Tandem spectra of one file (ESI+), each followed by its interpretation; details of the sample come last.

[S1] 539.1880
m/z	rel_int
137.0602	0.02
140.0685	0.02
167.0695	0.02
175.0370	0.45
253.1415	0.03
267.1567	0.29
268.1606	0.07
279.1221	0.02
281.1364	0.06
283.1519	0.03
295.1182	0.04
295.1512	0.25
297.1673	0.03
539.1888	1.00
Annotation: Tentatively COc1cc(C(O)C(CO)Oc2ccc(C(O)C(CO)c3ccc(O)c(OC)c3)cc2OC)ccc1O or a related isomer (C27H32O10, [M+Na]+). This ion alone may not settle the call. Confidence 0.52. RT = 2.2 min.
Annotated peaks: 539.1888 C27H32NaO10+ precursor; 295.1512 C14H24NaO5+; 295.1182 C15H19O6+; 283.1519 C13H24NaO5+; 281.1364 C13H22NaO5+; 267.1567 C13H24NaO4+; 253.1415 C12H22NaO4+; 175.0370 C8H8NaO3+; 167.0695 C9H11O3+; 137.0602 C8H9O2+

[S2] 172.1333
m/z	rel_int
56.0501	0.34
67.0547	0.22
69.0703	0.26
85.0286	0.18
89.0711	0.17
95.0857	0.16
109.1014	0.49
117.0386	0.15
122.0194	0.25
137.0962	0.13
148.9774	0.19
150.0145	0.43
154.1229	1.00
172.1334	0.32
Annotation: Ion C9H18NO2+, likely [M+H]+ of C9H17NO2; structure open. Confidence 0.79. RT = 2.2 min.
Annotated peaks: 172.1334 C9H18NO2+ precursor; 154.1229 C9H16NO+; 137.0962 C9H13O+; 109.1014 C8H13+; 95.0857 C7H11+; 85.0286 C4H5O2+; 69.0703 C5H9+; 67.0547 C5H7+; 56.0501 C3H6N+

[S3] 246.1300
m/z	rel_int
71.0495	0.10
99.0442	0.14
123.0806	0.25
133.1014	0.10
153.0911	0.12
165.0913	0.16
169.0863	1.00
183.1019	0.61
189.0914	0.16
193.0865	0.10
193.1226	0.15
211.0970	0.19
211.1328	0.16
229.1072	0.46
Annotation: Formula: undetermined. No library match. RT = 2.2 min

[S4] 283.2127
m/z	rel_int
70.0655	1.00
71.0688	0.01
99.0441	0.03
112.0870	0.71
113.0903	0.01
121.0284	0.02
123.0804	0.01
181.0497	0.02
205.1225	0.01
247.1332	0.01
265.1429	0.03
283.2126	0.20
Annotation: Formula candidates: C14H27N4O2+ 0.62. If right, neutral C14H26N4O2, [M+H]+. Under C14H27N4O2+: fragment formulas: 112.0870 C5H10N3+, 70.0655 C4H8N+. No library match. RT = 2.5 min

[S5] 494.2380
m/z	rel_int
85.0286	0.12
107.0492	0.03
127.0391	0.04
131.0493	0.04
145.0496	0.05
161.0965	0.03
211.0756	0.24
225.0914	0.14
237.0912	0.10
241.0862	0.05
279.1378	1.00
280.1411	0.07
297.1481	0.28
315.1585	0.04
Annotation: Ion C25H36NO9+, likely [M+NH4]+ of C25H32O9; structure open. Much of the strong signal is not assigned to this ion. RT = 2.3 min

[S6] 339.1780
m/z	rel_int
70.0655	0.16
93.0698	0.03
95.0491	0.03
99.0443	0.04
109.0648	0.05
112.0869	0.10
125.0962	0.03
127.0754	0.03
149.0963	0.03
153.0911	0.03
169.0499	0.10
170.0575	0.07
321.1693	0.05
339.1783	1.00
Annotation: Fragments with one fitting formula: 112.0869 C5H10N3+, 99.0443 C5H7O2+, 93.0698 C7H9+, 70.0655 C4H8N+. Formula candidates: C12H28N4O5P+ 0.43; C14H23N6O4+ 0.16. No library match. RT = 2.4 min

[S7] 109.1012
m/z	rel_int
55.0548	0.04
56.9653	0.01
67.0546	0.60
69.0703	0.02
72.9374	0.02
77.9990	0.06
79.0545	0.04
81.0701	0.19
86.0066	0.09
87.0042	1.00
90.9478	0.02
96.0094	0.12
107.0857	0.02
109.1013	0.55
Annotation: Composition C8H13+; not identified further. RT = 2.5 min

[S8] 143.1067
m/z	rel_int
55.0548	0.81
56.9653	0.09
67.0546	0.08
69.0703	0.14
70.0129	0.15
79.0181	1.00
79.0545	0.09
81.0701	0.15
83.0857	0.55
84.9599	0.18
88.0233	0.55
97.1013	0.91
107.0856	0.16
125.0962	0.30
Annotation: Composition C8H15O2+; not identified further. May be an in-source fragment. Confidence 1.00. RT = 2.3 min.
Annotated peaks: 107.0856 C8H11+; 97.1013 C7H13+; 83.0857 C6H11+; 81.0701 C6H9+; 79.0545 C6H7+; 69.0703 C5H9+; 67.0546 C5H7+; 55.0548 C4H7+

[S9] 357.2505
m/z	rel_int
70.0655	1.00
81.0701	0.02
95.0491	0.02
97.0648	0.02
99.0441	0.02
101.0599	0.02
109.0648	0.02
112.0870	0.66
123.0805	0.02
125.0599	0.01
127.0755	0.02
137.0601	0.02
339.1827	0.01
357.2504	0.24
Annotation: Fragments with one fitting formula: 70.0655 C4H8N+. Formula candidates: C17H33N4O4+ 0.14. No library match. RT = 2.4 min

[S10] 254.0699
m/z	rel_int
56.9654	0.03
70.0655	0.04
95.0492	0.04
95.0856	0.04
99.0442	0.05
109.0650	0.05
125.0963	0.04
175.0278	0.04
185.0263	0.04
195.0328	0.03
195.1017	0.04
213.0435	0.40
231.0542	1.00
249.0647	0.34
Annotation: Reads as metal adduct ion. Confidence 0.54. RT = 2.3 min

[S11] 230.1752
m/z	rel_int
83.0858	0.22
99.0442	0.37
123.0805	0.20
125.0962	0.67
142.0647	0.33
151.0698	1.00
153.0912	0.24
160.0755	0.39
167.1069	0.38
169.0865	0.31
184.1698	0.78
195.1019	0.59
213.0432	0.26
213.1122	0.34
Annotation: Ion C12H24NO3+, likely [M+H]+ of C12H23NO3; structure open. Confidence 0.93. RT = 2.3 min.
Annotated peaks: 184.1698 C11H22NO+; 167.1069 C10H15O2+; 153.0912 C9H13O2+; 99.0442 C5H7O2+; 83.0858 C6H11+

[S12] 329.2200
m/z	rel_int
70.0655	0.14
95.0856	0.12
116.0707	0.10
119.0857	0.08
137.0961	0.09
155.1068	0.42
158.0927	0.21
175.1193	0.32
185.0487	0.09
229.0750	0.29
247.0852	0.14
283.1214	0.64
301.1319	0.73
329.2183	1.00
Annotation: Best ion formula, uncertain: C15H29N4O4+. RT = 2.5 min

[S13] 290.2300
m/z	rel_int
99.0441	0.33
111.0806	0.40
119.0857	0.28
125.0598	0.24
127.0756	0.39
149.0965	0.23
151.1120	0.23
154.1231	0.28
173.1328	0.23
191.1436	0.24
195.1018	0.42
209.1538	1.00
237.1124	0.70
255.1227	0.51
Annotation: Formula: undetermined. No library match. RT = 2.2 min

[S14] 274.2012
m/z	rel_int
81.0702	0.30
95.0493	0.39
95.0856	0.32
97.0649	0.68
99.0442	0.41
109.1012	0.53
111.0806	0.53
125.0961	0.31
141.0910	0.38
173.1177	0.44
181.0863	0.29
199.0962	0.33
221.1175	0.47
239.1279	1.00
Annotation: Ion C14H28NO4+, likely [M+NH4]+ of C14H24O4; structure open. Confidence 0.70. RT = 2.4 min.
Annotated peaks: 173.1177 C9H17O3+; 141.0910 C8H13O2+; 111.0806 C7H11O+; 109.1012 C8H13+; 99.0442 C5H7O2+; 97.0649 C6H9O+; 95.0856 C7H11+; 95.0493 C6H7O+; 81.0702 C6H9+

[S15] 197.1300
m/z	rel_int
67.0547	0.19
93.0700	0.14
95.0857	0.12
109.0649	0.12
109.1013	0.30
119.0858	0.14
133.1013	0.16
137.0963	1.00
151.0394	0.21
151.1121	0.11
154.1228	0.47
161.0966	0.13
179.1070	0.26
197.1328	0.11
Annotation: Fragments with one fitting formula: 151.1121 C10H15O+, 119.0858 C9H11+, 109.1013 C8H13+, 95.0857 C7H11+, 93.0700 C7H9+, 67.0547 C5H7+. Formula: undetermined. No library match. RT = 2.2 min

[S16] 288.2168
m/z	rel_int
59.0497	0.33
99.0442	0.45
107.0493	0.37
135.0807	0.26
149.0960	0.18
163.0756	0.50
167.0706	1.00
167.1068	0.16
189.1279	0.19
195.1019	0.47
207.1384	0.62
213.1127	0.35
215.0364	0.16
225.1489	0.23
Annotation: Ion C15H30NO4+, likely [M+NH4]+ of C15H26O4; structure open. A better scan would help confirm this. Confidence 0.75. RT = 2.3 min.
Annotated peaks: 225.1489 C13H21O3+; 207.1384 C13H19O2+; 189.1279 C13H17O+; 149.0960 C10H13O+; 135.0807 C9H11O+; 107.0493 C7H7O+; 99.0442 C5H7O2+; 59.0497 C3H7O+

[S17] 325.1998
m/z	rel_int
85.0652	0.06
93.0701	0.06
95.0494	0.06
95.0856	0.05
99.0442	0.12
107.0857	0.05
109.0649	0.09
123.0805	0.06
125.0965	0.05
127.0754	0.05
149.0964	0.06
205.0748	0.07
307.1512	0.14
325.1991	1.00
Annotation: Fragments with one fitting formula: 107.0857 C8H11+, 95.0856 C7H11+, 95.0494 C6H7O+, 93.0701 C7H9+, 85.0652 C5H9O+. Formula: undetermined. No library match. RT = 2.4 min

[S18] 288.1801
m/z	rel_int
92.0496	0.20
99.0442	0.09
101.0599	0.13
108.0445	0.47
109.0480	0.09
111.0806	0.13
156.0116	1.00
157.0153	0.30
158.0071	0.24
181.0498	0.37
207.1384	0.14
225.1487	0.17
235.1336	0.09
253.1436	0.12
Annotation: Best ion formula, uncertain: C14H26NO5+. A better scan would help confirm this. RT = 2.5 min

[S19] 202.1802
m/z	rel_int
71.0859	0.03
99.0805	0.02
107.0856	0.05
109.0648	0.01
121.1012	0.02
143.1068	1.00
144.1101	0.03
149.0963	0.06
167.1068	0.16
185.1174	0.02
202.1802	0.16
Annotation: Likely Hexanoylcholine, CCCCCC(=O)OCC[N+](C)(C)C (C11H24NO2, [M]+). Confidence 0.72. RT = 2.3 min.
Annotated peaks: 202.1802 C11H24NO2+ precursor; 143.1068 C8H15O2+; 107.0856 C8H11+
Possible structures for C11H24NO2 [M]+ (probability): Hexanoylcholine, CCCCCC(=O)OCC[N+](C)(C)C, p=0.72; none of these, p=0.28

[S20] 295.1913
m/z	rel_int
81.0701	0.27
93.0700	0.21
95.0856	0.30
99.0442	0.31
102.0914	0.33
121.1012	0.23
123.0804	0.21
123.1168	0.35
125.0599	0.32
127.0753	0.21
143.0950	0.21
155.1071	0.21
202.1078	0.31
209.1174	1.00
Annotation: Ion C17H27O4+, likely [M+H]+ of C17H26O4; structure open. Confidence 0.78. RT = 2.4 min.
Annotated peaks: 209.1174 C12H17O3+; 155.1071 C9H15O2+; 127.0753 C7H11O2+; 125.0599 C7H9O2+; 123.1168 C9H15+; 99.0442 C5H7O2+; 95.0856 C7H11+; 93.0700 C7H9+; 81.0701 C6H9+

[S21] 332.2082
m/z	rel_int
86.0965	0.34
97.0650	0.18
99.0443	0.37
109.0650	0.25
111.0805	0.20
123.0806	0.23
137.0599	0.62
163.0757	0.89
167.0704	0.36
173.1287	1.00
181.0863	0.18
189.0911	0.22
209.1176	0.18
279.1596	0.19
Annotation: Best ion formula, uncertain: C16H30NO6+. A better scan would help confirm this. Confidence 0.82. RT = 2.2 min.
Annotated peaks: 279.1596 C16H23O4+; 181.0863 C10H13O3+; 167.0704 C9H11O3+; 163.0757 C10H11O2+; 137.0599 C8H9O2+; 111.0805 C7H11O+; 109.0650 C7H9O+; 99.0443 C5H7O2+; 97.0650 C6H9O+; 86.0965 C5H12N+

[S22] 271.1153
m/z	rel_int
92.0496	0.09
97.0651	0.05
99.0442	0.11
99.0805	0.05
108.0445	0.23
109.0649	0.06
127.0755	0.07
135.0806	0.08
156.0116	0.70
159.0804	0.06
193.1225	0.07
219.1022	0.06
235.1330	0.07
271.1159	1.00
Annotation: Composition C11H20NaO6+; not identified further. This ion alone may not settle the call. RT = 2.3 min

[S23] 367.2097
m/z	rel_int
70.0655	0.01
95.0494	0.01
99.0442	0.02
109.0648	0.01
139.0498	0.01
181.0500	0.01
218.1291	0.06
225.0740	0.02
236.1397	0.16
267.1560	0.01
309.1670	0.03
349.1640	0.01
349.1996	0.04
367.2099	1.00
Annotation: Tentatively delta14-9-PhytoF, CCC(O)C=CC(O)C1CC(O)C(CCCCCCCC(=O)O)O1 or a related isomer (C18H32O6, [M+Na]+). Confidence 0.55. RT = 2.4 min.
Annotated peaks: 367.2099 C18H32NaO6+ precursor; 349.1996 C18H30NaO5+; 309.1670 C15H26NaO5+; 267.1560 C13H24NaO4+; 225.0740 C9H14NaO5+; 181.0500 C9H9O4+; 109.0648 C7H9O+; 99.0442 C5H7O2+; 95.0494 C6H7O+
Possible structures for C18H32O6 [M+Na]+ (probability): delta14-9-PhytoF, CCC(O)C=CC(O)C1CC(O)C(CCCCCCCC(=O)O)O1, p=0.14; delta10-13-PhytoF, CCC1OC(C(O)C=CC(O)CCCCCCCC(=O)O)CC1O, p=0.06; delta14-10-PhytoF, CCC(O)C=CC1OC(C(O)CCCCCCCC(=O)O)CC1O, p=0.06; FA 18:2+4O, CCC(O)C1CC(O)C(C=CC(O)CCCCCCCC(=O)O)O1, p=0.06; CCC(O)C1CC(O)C(CC=CCC(O)CCCCCC(=O)O)O1, p=0.05; none of these, p=0.63

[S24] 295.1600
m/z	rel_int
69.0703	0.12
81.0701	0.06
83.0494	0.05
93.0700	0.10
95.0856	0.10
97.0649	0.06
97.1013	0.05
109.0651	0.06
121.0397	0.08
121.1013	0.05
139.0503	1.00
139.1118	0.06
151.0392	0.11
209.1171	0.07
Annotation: Fragments with one fitting formula: 95.0856 C7H11+, 93.0700 C7H9+, 83.0494 C5H7O+, 81.0701 C6H9+, 69.0703 C5H9+. Formula: undetermined. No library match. RT = 2.5 min

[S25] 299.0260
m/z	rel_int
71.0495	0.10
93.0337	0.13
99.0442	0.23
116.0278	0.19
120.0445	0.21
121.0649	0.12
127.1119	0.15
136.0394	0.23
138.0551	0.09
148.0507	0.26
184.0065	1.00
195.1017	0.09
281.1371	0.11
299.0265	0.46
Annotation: Ion C10H11N4O3S2+, likely [M+H]+ of C10H10N4O3S2; structure open. Class: Benzene and substituted derivatives. Confidence 0.88. RT = 2.4 min.
Annotated peaks: 299.0265 C10H11N4O3S2+ precursor; 184.0065 C7H6NO3S+; 148.0507 C7H6N3O+; 138.0551 C7H8NO2+; 136.0394 C7H6NO2+; 121.0649 C8H9O+; 120.0445 C7H6NO+; 116.0278 C3H6N3S+; 99.0442 C5H7O2+; 93.0337 C6H5O+; 71.0495 C4H7O+
Possible structures for C10H10N4O3S2 [M+H]+ (probability): Cc1nnc(NS(=O)(=O)c2ccc(NC=O)cc2)s1 (in silico), p=0.15; none of these, p=0.85

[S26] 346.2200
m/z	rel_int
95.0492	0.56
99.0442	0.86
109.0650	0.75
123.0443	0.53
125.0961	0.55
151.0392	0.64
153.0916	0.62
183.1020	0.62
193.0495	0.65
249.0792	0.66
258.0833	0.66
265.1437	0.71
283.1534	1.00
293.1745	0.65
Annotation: Ion C17H32NO6+, likely [M+NH4]+ of C17H28O6; structure open. Confidence 0.73. RT = 2.3 min.
Annotated peaks: 293.1745 C17H25O4+; 283.1534 C15H23O5+; 265.1437 C15H21O4+; 183.1020 C10H15O3+; 153.0916 C9H13O2+; 151.0392 C8H7O3+; 123.0443 C7H7O2+; 109.0650 C7H9O+; 99.0442 C5H7O2+; 95.0492 C6H7O+

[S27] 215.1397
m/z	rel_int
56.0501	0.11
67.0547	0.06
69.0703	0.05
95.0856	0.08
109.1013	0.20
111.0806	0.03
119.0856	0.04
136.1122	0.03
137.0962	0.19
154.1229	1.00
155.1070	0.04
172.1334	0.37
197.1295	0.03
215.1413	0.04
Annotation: Likely Dethiobiotin, CC1NC(=O)NC1CCCCCC(=O)O (C10H18N2O3, [M+H]+). Confidence 0.78. RT = 2.2 min.
Annotated peaks: 215.1413 C10H19N2O3+ precursor; 172.1334 C9H18NO2+; 154.1229 C9H16NO+; 137.0962 C9H13O+; 119.0856 C9H11+; 109.1013 C8H13+; 95.0856 C7H11+; 69.0703 C5H9+; 67.0547 C5H7+; 56.0501 C3H6N+
Possible structures for C10H18N2O3 [M+H]+ (probability): Dethiobiotin, CC1NC(=O)NC1CCCCCC(=O)O, p=0.78; none of these, p=0.22

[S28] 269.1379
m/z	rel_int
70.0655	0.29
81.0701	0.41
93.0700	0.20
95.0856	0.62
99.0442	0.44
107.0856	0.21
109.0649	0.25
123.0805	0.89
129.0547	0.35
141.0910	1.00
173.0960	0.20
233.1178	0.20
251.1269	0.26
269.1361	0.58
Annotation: Neutral losses: H2O to 251.1269, 2 H2O to 233.1178, C6H10O5 to 107.0856. Fragments with one fitting formula: 107.0856 C8H11+, 95.0856 C7H11+, 93.0700 C7H9+, 81.0701 C6H9+, 70.0655 C4H8N+. Formula: undetermined. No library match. RT = 2.4 min

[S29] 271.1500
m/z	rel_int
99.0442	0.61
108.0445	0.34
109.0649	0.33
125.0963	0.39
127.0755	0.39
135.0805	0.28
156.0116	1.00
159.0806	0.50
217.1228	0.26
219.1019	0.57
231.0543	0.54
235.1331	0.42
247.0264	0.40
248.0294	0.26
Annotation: Formula: undetermined. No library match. RT = 2.3 min

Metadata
Organism: Homo sapiens
Instrument: Q Exactive
Study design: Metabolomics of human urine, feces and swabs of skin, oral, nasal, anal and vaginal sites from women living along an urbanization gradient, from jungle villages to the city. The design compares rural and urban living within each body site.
Extract: ethanol-water (9:1)
Material: nasal cavity
Method: C18 positive ESI, Q Exactive
Clinical group: healthy
Project: Amerindians UrbanizationGradient
MassIVE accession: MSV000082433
